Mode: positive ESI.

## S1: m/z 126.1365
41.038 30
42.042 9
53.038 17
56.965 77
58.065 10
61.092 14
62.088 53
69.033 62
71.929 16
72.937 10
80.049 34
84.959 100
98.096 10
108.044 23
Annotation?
No annotation. The spectrum may be mixed. RT 204 s. CE 35.

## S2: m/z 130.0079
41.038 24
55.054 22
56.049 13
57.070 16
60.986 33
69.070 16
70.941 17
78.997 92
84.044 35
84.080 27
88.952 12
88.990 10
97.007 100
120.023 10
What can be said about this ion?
No annotation. RT 204 s. CE 35.

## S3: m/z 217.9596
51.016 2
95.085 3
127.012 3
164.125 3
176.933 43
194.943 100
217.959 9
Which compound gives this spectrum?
Reads as salt cluster ion (C4H7NO3NaK2+). RT 204 s. CE 35.

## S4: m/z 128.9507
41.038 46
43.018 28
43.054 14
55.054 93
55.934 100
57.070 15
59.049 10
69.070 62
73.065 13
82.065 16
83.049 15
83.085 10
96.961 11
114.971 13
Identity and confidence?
Ion formula probably C2H3Cl2O2+. The call may need more than this one scan. Some main peaks are unassigned, so the spectrum may be mixed. RT 204 s. CE 35.

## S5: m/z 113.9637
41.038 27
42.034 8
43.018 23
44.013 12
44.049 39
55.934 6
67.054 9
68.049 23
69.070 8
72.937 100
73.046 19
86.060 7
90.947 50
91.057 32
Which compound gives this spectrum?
Unknown. RT 205 s. CE 35.

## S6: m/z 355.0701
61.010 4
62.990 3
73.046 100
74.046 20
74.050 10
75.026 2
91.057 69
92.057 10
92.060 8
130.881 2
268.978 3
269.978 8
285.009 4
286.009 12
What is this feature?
Reads as siloxane background ion. This scan alone may not settle the call. RT 205 s. CE 35.

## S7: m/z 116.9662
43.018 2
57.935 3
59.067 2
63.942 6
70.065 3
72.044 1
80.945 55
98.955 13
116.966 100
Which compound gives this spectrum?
Reads as inorganic or metal-containing ion. RT 205 s. CE 35.

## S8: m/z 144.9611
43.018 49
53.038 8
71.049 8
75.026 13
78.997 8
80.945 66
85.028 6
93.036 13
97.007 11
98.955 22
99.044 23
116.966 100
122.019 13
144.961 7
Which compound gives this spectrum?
Neutral losses: CO to 116.966, CH2O2 + H2O to 80.945. The spectrum may be mixed. RT 205 s. CE 35.

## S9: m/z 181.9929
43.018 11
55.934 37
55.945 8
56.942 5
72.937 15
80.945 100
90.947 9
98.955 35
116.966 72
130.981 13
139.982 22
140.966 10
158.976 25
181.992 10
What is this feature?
Reads as inorganic or metal-containing ion. RT 206 s. CE 35.

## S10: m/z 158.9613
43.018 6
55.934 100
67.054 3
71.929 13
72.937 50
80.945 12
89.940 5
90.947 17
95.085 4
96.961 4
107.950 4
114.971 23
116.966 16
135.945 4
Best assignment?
Reads as inorganic or metal-containing ion. RT 206 s. CE 35.

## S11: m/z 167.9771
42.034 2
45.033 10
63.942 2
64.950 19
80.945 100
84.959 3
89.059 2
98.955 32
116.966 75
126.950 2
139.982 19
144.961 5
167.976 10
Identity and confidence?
Reads as inorganic or metal-containing ion. RT 206 s. CE 35.

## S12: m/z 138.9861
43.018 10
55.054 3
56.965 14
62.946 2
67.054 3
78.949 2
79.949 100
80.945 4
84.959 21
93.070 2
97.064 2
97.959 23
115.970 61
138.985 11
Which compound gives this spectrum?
Reads as inorganic or metal-containing ion. RT 206 s. CE 35.

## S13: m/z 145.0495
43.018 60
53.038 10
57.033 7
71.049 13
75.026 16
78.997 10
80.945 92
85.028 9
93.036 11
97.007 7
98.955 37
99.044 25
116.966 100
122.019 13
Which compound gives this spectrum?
Composition C6H9O4+; not identified further. Some main peaks are unassigned, so the spectrum may be mixed. The spectrum may be mixed. RT 206 s. CE 35.

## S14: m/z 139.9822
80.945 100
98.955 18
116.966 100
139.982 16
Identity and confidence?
Reads as inorganic or metal-containing ion. RT 206 s. CE 35.

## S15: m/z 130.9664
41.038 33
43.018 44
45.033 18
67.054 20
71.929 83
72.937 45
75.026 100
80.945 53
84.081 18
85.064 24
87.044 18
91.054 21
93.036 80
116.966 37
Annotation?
Not annotated. RT 207 s. CE 35.

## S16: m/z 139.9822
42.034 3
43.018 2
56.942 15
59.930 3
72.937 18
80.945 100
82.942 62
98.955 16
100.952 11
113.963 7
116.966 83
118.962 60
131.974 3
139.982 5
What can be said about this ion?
Reads as inorganic or metal-containing ion. RT 207 s. CE 35.

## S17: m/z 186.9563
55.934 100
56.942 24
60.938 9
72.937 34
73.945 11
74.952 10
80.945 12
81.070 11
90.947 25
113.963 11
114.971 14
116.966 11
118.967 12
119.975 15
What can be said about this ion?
Reads as inorganic or metal-containing ion. RT 207 s. CE 35.

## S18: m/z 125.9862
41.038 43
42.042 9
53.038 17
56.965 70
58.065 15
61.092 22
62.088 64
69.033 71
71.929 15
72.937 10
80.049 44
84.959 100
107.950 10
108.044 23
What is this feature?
Reads as calcium adduct ion (CaC3H4NO2+). The spectrum may be mixed. RT 207 s. CE 35.

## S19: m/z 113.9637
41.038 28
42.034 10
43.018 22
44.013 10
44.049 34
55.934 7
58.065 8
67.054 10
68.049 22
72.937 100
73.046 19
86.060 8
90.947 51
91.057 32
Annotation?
No annotation. RT 207 s. CE 35.

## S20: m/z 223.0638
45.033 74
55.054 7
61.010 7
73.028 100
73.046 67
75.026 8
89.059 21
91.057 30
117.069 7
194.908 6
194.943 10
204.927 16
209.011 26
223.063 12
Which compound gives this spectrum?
Small ions: 117.069 C9H9+, 89.059 C4H9O2+, 73.028 C3H5O2+, 55.054 C4H7+, 45.033 C2H5O+. RT 208 s. CE 35.

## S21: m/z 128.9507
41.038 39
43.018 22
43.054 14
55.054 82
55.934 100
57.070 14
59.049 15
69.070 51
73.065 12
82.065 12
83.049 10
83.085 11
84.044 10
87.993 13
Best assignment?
Ion formula probably C2H3Cl2O2+. The call may need more than this one scan. Some main peaks are unassigned, so the spectrum may be mixed. RT 208 s. CE 35.

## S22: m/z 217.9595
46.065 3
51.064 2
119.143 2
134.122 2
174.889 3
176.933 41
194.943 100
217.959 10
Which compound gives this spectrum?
Reads as salt cluster ion (C4H7NO3NaK2+). RT 208 s. CE 35.

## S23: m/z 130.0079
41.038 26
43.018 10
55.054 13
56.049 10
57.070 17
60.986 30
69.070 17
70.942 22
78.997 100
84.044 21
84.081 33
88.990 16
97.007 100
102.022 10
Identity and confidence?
Small ions: 43.018 C2H3O+. RT 208 s. CE 35.

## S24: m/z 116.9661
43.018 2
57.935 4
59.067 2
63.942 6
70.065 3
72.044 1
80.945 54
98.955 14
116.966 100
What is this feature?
Reads as inorganic or metal-containing ion. RT 208 s. CE 35.

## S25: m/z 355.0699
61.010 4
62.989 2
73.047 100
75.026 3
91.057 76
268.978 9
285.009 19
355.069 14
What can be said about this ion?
Reads as siloxane background ion. RT 208 s. CE 35.

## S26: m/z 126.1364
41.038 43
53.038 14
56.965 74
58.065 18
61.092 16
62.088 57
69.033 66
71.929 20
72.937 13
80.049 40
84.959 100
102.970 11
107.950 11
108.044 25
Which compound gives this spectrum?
No annotation. The spectrum may be mixed. RT 208 s. CE 35.

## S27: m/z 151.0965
43.018 2
45.033 100 C2H5O+
67.054 3
68.982 5
81.070 2
82.013 4
86.992 9
89.059 9 C4H9O2+ (loss of C2H6O2)
100.024 6
105.003 4
128.019 5
Annotation?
Likely Triethylene glycol, OCCOCCOCCO (C6H14O4, [M+H]+). Class: Organooxygen compounds. This scan alone may not settle the call. RT 208 s. CE 35.
Possible structures for C6H14O4 [M+H]+ (probability): Triethylene glycol, OCCOCCOCCO (75%) | other (25%)

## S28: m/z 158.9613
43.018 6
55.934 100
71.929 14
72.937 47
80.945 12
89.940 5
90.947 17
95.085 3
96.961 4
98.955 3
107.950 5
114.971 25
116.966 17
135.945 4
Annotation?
Reads as inorganic or metal-containing ion. RT 209 s. CE 35.

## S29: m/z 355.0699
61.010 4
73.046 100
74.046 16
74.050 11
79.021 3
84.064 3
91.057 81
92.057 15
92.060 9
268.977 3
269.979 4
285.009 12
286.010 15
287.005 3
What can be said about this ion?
Reads as siloxane background ion. This scan alone may not settle the call. RT 209 s. CE 35.

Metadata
Species: Homo sapiens
Mass spectrometer: Thermo Orbitrap Fusion Lumos Tribrid
Study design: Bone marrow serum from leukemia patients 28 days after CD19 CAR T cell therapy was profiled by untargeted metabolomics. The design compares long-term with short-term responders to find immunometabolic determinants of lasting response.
Method: reversed-phase positive
Time: day 28 after CAR T infusion
Treatment: CD19 CAR T cell therapy
Material: bone marrow serum
Clinical group: leukemia, long-term responder to CD19 CAR T therapy
Title: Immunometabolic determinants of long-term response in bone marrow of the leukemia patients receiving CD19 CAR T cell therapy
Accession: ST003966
